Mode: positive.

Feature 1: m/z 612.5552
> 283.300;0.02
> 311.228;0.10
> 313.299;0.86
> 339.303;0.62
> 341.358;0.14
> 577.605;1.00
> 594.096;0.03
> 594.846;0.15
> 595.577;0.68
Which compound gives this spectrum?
Composition C37H74NO5+; not identified further. This scan alone may not settle the call. Much of the strong signal is not assigned to this ion. Observed at 1413 s.

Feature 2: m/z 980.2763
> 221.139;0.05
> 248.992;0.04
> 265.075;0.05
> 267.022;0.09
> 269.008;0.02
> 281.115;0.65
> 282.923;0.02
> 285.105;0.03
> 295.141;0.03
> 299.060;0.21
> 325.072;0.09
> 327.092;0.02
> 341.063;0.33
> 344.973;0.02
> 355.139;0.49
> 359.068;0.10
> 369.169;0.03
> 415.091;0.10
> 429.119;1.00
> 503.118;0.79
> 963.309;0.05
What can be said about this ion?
Likely siloxane background ion. This scan alone may not settle the call. Observed at 1484 s.

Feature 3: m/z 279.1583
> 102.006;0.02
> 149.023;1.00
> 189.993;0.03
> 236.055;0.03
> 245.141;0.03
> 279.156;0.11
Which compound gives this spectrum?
Ion C16H23O4+, likely [M+H]+ of C16H22O4; structure open. Class: Benzene and substituted derivatives. Observed at 1423 s.
Chance of each structure for C16H22O4 [M+H]+: Diisobutyl phthalate, CC(C)COC(=O)c1ccccc1C(=O)OCC(C)C: 0.27; Dibutyl phthalate, CCCCOC(=O)c1ccccc1C(=O)OCCCC: 0.07; Octyl hydrogen phthalate, CCCCCCCCOC(=O)c1ccccc1C(=O)O: 0.07; other: 0.59

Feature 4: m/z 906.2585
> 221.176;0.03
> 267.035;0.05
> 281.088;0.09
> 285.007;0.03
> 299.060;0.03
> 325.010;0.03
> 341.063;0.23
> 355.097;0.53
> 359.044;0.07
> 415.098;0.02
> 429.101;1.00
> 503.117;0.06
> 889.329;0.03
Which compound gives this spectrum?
Likely siloxane background ion. This scan alone may not settle the call. Observed at 1455 s.

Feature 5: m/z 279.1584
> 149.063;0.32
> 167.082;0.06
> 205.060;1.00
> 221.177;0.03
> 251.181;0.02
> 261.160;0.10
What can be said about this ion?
Composition C16H23O4+; not identified further. This scan alone may not settle the call. Much of the strong signal is not assigned to this ion. Observed at 1412 s.

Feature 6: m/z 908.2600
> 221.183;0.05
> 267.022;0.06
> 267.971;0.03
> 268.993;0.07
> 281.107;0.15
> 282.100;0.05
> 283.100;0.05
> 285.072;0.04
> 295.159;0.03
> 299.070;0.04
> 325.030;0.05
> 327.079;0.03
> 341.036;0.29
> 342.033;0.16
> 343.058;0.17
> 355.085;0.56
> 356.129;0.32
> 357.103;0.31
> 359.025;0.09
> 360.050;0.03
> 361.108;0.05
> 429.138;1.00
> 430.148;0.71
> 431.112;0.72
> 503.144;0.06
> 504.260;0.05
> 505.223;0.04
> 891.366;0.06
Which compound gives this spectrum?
Likely siloxane background ion. This scan alone may not settle the call. Observed at 1455 s.

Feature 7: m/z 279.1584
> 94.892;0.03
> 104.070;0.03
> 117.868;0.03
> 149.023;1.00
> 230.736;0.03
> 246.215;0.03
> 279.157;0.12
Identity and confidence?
Ion C16H23O4+, likely [M+H]+ of C16H22O4; structure open. Class: Benzene and substituted derivatives. Observed at 1411 s.
Chance of each structure for C16H22O4 [M+H]+: Dibutyl phthalate, CCCCOC(=O)c1ccccc1C(=O)OCCCC: 0.29; Diisobutyl phthalate, CC(C)COC(=O)c1ccccc1C(=O)OCC(C)C: 0.08; Octyl hydrogen phthalate, CCCCCCCCOC(=O)c1ccccc1C(=O)O: 0.07; 2-Methyl butyl propyl phthalate, CCCOC(=O)c1ccccc1C(=O)OCC(C)CC: 0.03; other: 0.53

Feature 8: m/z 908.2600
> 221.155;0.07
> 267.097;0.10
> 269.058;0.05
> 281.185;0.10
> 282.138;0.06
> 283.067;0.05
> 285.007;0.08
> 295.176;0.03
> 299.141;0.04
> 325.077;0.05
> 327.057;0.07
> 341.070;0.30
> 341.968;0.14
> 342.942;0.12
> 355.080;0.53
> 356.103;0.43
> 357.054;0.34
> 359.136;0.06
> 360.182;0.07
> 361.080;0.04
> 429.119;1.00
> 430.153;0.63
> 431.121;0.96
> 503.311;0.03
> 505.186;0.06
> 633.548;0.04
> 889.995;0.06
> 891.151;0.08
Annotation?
Likely siloxane background ion. This scan alone may not settle the call. Observed at 1463 s.

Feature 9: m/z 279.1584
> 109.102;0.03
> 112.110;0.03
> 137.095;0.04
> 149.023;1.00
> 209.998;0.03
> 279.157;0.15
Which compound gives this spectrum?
Ion C16H23O4+, likely [M+H]+ of C16H22O4; structure open. Observed at 1478 s.
Chance of each structure for C16H22O4 [M+H]+: Dibutyl phthalate, CCCCOC(=O)c1ccccc1C(=O)OCCCC: 0.32; Diisobutyl phthalate, CC(C)COC(=O)c1ccccc1C(=O)OCC(C)C: 0.06; Octyl hydrogen phthalate, CCCCCCCCOC(=O)c1ccccc1C(=O)O: 0.06; other: 0.56

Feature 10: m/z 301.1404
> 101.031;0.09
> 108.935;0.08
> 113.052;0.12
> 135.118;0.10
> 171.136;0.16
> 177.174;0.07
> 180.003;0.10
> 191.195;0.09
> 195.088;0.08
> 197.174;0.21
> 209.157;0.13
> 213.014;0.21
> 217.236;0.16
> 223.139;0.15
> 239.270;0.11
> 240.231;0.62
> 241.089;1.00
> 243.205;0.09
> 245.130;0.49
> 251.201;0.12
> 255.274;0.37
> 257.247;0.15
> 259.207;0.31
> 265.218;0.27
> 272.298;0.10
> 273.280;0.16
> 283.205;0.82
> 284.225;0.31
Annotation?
Best ion formula, uncertain: C16H22NaO4+. This scan alone may not settle the call. Much of the strong signal is not assigned to this ion. Observed at 1436 s.

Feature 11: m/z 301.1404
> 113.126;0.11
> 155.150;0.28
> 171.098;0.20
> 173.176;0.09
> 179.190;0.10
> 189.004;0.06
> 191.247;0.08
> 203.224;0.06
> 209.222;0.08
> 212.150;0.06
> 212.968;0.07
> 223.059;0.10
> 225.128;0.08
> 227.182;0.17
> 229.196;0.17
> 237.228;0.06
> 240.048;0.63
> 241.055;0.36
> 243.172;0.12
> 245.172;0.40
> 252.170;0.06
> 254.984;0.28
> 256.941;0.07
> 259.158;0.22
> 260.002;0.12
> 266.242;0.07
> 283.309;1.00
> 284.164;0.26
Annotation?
Composition C16H22NaO4+; not identified further. Another ion of the same compound would help confirm this. Much of the strong signal is not assigned to this ion. Observed at 1482 s.

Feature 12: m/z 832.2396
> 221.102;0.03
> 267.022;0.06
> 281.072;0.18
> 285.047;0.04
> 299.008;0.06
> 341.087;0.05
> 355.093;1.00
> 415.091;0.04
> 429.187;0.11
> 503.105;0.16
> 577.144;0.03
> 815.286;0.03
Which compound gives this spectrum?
Likely siloxane background ion. This scan alone may not settle the call. Observed at 1429 s.

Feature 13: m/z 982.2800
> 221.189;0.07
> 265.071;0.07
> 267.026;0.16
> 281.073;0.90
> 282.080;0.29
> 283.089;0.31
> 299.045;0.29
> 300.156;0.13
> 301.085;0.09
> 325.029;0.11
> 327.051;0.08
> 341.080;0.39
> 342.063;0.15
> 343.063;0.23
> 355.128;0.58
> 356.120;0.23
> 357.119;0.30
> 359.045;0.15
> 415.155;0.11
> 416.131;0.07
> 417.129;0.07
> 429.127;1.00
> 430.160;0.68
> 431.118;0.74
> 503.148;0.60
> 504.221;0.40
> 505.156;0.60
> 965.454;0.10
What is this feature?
Best ion formula, uncertain: C43H52NO25+. This scan alone may not settle the call. Observed at 1484 s.

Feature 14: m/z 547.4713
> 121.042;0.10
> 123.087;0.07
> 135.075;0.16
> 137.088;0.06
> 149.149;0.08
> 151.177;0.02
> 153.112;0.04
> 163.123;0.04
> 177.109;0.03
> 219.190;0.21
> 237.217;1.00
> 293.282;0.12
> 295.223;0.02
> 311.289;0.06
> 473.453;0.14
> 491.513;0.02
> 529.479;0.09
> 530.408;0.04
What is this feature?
Best ion formula, uncertain: C35H63O4+. This scan alone may not settle the call. Much of the strong signal is not assigned to this ion. Observed at 1442 s.

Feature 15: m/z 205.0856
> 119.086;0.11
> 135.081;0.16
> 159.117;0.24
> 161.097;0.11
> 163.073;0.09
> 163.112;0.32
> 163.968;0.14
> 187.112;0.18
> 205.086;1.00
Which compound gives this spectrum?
Precursor loses CO2 to 161.097, C3H2O3 to 119.086. Fragment formulas: 161.097 C11H13O+, 119.086 C9H11+. Best ion formula, uncertain: C12H13O3+. Observed at 1437 s.

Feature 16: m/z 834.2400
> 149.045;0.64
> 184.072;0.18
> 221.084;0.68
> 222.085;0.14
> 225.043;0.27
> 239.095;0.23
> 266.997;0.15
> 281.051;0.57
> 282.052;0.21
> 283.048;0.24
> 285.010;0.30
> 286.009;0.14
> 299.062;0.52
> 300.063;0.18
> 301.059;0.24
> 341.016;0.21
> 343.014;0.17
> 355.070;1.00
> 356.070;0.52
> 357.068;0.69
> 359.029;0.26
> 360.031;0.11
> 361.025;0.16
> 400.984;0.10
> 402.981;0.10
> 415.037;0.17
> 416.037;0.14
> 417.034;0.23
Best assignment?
Fragments with one fitting formula: 149.045 C5H9O5+. No formula scored well. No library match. Observed at 1429 s.

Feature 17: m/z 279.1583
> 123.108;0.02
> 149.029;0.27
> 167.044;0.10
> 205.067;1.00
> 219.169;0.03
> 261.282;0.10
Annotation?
Composition C16H23O4+; not identified further. This scan alone may not settle the call. Much of the strong signal is not assigned to this ion. Observed at 1424 s.

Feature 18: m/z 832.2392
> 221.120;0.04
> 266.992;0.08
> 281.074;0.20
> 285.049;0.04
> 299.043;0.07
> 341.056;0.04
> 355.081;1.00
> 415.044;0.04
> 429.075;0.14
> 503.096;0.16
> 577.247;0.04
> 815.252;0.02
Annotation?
Likely siloxane background ion. This scan alone may not settle the call. Observed at 1420 s.

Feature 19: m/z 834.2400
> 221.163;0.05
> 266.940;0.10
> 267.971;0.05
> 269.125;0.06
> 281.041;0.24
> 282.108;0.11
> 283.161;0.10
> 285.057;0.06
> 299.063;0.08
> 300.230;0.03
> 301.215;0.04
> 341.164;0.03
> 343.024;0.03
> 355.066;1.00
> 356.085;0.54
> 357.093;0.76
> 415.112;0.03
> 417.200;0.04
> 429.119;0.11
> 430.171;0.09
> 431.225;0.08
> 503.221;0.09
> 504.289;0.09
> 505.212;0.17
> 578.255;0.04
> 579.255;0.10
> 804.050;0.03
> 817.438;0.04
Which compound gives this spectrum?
Likely siloxane background ion. This scan alone may not settle the call. Observed at 1429 s.

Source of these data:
Source: Homo sapiens
MS platform: LTQ Orbitrap Velos
Sample: material: hepatocarcinoma cell line cells; time: 0 h; treatment: mock infection (no virus); method: lipidomics LC-MS/MS positive mode, LTQ Orbitrap Velos; extract: chloroform/methanol lipid phase (MPLEx)
Project: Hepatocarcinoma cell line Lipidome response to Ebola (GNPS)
